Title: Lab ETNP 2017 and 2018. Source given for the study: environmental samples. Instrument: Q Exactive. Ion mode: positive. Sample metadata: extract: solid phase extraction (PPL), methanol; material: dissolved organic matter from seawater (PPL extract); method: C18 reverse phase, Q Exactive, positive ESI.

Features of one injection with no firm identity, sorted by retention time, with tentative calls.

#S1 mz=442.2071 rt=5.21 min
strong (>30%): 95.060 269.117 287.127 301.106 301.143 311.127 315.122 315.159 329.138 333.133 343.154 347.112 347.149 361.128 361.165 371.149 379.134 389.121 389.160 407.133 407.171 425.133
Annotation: Composition C21H32NO9+; not identified further. Estimated probability 0.99.

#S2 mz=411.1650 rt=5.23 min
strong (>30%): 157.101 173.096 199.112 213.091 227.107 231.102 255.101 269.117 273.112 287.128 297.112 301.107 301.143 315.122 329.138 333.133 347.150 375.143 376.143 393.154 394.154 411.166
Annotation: Likely formula C20H26O9 ([M+H]+, ion C20H27O9+). Estimated probability 0.90.

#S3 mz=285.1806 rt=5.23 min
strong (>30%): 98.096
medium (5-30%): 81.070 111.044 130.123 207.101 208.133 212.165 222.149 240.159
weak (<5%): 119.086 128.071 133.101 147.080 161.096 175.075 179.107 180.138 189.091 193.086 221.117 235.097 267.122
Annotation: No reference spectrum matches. Formula candidates: C14H25N2O4+ (97% of fragment height). If right, neutral C14H24N2O4, [M+H]+. Mass differences fit CH3NO to 240.159. Fragments with one fitting formula: 130.123 C7H16NO+, 111.044 C6H7O2+, 98.096 C6H12N+, 81.070 C6H9+.

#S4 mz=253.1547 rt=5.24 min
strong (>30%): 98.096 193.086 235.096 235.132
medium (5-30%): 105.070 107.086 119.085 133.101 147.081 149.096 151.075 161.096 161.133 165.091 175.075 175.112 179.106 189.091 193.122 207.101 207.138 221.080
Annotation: Tentative composition C13H21N2O3+. Estimated probability 0.56.

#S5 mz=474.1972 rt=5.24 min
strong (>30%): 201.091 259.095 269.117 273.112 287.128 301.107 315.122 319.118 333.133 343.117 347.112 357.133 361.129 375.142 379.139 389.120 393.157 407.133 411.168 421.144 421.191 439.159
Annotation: Likely formula C21H28O11 ([M+NH4]+, ion C21H32NO11+). Estimated probability 0.87.

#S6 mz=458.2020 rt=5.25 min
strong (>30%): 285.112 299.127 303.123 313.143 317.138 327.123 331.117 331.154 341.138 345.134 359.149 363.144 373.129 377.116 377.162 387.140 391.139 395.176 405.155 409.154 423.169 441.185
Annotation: Likely formula C21H28O10 ([M+NH4]+, ion C21H32NO10+). Estimated probability 0.97.

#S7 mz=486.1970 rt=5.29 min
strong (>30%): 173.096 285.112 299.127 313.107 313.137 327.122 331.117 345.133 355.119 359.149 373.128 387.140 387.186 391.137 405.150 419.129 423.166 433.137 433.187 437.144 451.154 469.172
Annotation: Composition C22H32NO11+; not identified further. Estimated probability 0.99.

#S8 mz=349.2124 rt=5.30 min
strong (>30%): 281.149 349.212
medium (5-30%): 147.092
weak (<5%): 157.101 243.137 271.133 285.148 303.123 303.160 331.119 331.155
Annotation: Tentative composition C19H29N2O4+. Estimated probability 0.58.

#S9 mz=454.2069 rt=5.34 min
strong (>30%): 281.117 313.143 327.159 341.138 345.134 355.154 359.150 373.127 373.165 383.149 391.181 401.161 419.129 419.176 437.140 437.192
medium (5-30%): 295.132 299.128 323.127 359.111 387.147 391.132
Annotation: Composition C22H32NO9+; not identified further. Likely class: Prenol lipids. Estimated probability 0.99.

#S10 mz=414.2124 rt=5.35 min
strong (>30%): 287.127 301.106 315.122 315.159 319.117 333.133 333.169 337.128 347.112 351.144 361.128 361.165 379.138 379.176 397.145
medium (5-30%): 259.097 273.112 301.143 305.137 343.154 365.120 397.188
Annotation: Likely formula C20H28O8 ([M+NH4]+, ion C20H32NO8+). Estimated probability 0.98.

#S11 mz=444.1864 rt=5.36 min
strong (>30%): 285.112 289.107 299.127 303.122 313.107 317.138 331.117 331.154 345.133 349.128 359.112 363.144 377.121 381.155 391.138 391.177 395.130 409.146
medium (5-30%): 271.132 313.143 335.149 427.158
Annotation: Likely formula C20H26O10 ([M+NH4]+, ion C20H30NO10+). Estimated probability 0.98.

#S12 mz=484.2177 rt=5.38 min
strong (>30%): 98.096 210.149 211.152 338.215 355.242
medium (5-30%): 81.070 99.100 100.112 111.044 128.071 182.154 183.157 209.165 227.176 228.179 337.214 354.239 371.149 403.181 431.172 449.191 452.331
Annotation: Tentative composition C23H34NO10+.

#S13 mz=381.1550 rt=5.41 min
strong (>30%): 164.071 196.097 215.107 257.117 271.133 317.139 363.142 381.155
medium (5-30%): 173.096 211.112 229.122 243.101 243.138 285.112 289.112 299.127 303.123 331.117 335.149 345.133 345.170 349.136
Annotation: Likely formula C19H24O8 ([M+H]+, ion C19H25O8+). Estimated probability 0.90.

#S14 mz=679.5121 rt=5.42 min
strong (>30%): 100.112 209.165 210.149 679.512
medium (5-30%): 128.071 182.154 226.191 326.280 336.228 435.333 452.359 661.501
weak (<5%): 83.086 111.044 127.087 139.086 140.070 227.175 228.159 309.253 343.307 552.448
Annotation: [M+H]+ of C36H66N6O6; a weak lead is O=C1CCCCC(=O)NCCCCCCNC(=O)CCCCC(=O)NCCCCCCNC(=O)CCCCC(=O)NCCCCCCN1 or something close to it. Estimated probability 0.51.
Possible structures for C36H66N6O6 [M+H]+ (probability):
- O=C1CCCCC(=O)NCCCCCCNC(=O)CCCCC(=O)NCCCCCCNC(=O)CCCCC(=O)NCCCCCCN1 (35%)
- none of these (65%)

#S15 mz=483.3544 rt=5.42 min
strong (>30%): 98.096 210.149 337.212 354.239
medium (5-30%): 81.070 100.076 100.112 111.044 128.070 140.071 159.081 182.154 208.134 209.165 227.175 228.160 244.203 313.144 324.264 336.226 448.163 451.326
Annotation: Likely formula C25H46N4O5 ([M+H]+, ion C25H47N4O5+). Estimated probability 0.86.

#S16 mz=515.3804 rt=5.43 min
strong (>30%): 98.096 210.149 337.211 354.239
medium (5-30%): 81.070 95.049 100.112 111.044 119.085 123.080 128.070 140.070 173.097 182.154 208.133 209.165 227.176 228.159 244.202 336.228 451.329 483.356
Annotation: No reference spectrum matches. Formula candidates: C26H51N4O6+ (88% of fragment height). Fragments with one fitting formula: 128.070 C6H10NO2+, 111.044 C6H7O2+, 100.112 C6H14N+, 98.096 C6H12N+, 81.070 C6H9+.

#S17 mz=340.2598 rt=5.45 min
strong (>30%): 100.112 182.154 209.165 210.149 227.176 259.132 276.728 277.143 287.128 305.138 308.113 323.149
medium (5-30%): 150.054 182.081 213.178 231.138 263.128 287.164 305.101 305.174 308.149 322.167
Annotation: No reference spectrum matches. No formula scored well. Fragments with one fitting formula: 100.112 C6H14N+.

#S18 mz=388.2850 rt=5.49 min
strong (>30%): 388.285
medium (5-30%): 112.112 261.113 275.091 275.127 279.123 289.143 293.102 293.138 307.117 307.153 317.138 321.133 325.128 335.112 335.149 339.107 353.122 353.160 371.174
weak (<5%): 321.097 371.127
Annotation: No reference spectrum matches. No formula scored well. Fragments with one fitting formula: 112.112 C7H14N+.

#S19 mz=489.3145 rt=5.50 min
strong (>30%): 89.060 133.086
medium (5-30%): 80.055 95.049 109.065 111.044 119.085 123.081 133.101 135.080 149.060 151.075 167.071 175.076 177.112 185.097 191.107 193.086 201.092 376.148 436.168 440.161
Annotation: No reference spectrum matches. No formula scored well. Fragments with one fitting formula: 133.086 C6H13O3+, 119.085 C9H11+, 109.065 C7H9O+, 95.049 C6H7O+, 89.060 C4H9O2+. Commonly read as 133.086 (polyethylene glycol unit), 89.060 (polyethylene glycol unit), though other structures fit.

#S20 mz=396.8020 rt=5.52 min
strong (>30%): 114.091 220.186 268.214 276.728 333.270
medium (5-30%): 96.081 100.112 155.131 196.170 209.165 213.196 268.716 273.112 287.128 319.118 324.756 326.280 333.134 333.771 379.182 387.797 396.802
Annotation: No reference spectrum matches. No formula scored well. Fragments with one fitting formula: 114.091 C6H12NO+, 100.112 C6H14N+, 96.081 C6H10N+.

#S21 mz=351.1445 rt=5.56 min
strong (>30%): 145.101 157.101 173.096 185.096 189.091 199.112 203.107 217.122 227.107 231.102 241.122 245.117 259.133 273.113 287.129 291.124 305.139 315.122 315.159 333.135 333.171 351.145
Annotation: Likely formula C18H22O7 ([M+H]+, ion C18H23O7+). Estimated probability 0.89.

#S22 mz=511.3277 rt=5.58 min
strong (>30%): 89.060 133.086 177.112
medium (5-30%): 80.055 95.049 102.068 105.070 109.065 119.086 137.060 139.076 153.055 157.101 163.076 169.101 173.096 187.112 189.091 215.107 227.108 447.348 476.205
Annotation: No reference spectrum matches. Formula candidates: C28H47O8+ (91% of fragment height). Fragments with one fitting formula: 133.086 C6H13O3+, 119.086 C9H11+, 109.065 C7H9O+, 105.070 C8H9+, 89.060 C4H9O2+. Commonly read as 133.086 (polyethylene glycol unit), 89.060 (polyethylene glycol unit), though other structures fit.
